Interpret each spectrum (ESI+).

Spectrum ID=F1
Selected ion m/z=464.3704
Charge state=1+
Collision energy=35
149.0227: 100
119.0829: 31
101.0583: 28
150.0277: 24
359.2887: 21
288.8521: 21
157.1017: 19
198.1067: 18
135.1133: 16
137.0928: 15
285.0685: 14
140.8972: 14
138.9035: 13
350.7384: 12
Main product ions: 149.0227 C8H5O3+, 101.0583 C5H9O2+. Best ion formula, uncertain: C28H50NO4+. Some main peaks are unassigned, so the spectrum may be mixed. RT 806 s.

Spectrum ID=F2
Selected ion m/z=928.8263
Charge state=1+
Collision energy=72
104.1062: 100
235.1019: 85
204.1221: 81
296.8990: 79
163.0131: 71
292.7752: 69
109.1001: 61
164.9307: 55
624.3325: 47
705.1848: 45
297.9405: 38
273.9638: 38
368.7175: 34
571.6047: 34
Fragments with one fitting formula: 109.1001 C8H13+, 104.1062 C5H14NO+. Commonly read as 104.1062 (choline), though other structures fit. No confident formula. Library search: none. RT 808 s.

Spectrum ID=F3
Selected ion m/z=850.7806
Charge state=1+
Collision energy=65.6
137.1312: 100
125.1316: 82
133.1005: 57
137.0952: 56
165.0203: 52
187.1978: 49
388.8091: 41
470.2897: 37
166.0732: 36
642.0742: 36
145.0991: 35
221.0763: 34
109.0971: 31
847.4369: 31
Fragments: 137.1312 C10H17+, 137.0952 C9H13O+, 133.1005 C10H13+, 125.1316 C9H17+. Best ion formula, uncertain: C53H104NO6+. Some main peaks are unassigned, so the spectrum may be mixed. RT 808 s.

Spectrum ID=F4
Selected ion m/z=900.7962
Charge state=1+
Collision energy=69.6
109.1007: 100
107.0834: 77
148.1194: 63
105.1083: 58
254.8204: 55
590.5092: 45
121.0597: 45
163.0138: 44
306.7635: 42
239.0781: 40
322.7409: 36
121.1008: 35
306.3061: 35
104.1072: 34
Fragments: 590.5092 C37H68NO4+, 121.1008 C9H13+, 109.1007 C8H13+. Ion formula C57H106NO6+; adduct and structure open. Some main peaks are unassigned, so the spectrum may be mixed. RT 809 s.

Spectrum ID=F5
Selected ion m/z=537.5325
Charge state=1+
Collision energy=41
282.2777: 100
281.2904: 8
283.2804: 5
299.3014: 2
Tentatively N-[2-(hexadecanoylamino)ethyl]hexadecanamide, CCCCCCCCCCCCCCCC(=O)NCCNC(=O)CCCCCCCCCCCCCCC or a related isomer (C34H68N2O2, [M+H]+). Likely class: Fatty Acyls. Confidence 0.51. RT 813 s.
Possible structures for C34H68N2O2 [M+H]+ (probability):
  N-[2-(hexadecanoylamino)ethyl]hexadecanamide, CCCCCCCCCCCCCCCC(=O)NCCNC(=O)CCCCCCCCCCCCCCC 0.39
  other 0.61

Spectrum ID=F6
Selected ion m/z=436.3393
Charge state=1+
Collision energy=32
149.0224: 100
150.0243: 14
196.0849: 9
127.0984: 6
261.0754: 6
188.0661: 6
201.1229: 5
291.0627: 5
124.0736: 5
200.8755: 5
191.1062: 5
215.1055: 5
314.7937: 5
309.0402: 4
Fragment formulas: 215.1055 C14H15O2+, 191.1062 C12H15O2+, 149.0224 C8H5O3+. Best ion formula, uncertain: C26H46NO4+. Likely class: Benzene and substituted derivatives. Confidence 0.63. RT 814 s.

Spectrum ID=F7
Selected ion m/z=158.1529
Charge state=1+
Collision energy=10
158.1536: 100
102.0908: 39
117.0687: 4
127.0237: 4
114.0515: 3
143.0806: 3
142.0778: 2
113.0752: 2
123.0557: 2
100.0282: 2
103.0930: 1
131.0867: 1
Losses from the precursor: C4H8 to 102.0908. Best ion formula, uncertain: C9H20NO+. A better scan would help confirm this. Confidence 0.85. RT 814 s.

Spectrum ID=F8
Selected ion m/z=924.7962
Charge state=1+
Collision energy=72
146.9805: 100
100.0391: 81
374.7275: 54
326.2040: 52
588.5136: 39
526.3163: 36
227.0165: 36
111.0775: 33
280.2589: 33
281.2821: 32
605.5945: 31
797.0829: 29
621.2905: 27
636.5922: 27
Ion formula C57H107NNaO6+; adduct and structure open. Another ion of the same compound would help confirm this. RT 816 s.

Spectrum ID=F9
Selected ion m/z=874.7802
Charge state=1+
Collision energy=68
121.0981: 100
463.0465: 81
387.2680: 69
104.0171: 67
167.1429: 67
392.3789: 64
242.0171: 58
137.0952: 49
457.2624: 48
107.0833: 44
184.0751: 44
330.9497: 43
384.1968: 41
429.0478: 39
Fragments with one fitting formula: 137.0952 C9H13O+. No confident formula. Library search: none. RT 819 s.

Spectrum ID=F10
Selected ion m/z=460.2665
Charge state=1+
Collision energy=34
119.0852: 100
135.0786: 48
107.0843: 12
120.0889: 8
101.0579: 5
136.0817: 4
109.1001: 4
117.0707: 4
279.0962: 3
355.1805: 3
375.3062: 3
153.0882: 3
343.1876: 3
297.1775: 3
Fragments with one fitting formula: 119.0852 C9H11+, 107.0843 C8H11+. No confident formula. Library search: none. RT 825 s.

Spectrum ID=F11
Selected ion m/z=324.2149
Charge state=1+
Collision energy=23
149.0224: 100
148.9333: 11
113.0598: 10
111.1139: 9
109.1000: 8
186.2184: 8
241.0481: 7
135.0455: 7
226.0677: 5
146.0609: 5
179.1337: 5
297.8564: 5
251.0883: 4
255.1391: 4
Assigned ions: 149.0224 C8H5O3+, 113.0598 C6H9O2+, 109.1000 C8H13+. Best ion formula, uncertain: C18H30NO4+. Likely class: Benzene and substituted derivatives. Confidence 0.84. RT 826 s.

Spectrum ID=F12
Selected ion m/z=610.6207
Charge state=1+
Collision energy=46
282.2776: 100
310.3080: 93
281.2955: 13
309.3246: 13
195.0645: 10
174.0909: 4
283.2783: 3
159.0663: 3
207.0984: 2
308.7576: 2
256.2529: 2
Candidate ion formulas, none certain: C38H80N3O2+ 0.62. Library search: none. RT 830 s.

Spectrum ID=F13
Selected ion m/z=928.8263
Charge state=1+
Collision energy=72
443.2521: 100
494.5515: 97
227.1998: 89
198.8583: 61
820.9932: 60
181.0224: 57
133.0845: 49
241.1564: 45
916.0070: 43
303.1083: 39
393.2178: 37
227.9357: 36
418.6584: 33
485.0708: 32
Fragments: 241.1564 C17H21O+, 227.1998 C14H27O2+. Best ion formula, uncertain: C59H110NO6+. Some main peaks are unassigned, so the spectrum may be mixed. RT 834 s.

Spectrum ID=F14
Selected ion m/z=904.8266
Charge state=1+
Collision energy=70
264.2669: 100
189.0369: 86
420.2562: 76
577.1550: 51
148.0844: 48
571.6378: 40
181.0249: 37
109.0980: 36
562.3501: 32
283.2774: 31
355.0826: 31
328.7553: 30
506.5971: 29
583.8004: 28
Best ion formula, uncertain: C57H110NO6+. Some main peaks are unassigned, so the spectrum may be mixed. RT 834 s.

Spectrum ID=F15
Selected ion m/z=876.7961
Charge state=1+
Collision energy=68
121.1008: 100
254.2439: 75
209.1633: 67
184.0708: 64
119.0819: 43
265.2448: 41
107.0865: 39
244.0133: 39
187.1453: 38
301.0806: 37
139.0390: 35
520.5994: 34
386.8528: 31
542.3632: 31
Fragments with one fitting formula: 121.1008 C9H13+. No confident formula. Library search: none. RT 835 s.

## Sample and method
Organism: Homo sapiens
Acquired on: Agilent 6550 QTOF
Run details: clinical group: unexplained infertility; material: follicular fluid; method: RPLC positive mode; sample source: Follicular fluid; fertility status: UI
Project: Dysregulated Follicular Fluid Metabolism in Women with Unexplained Infertility
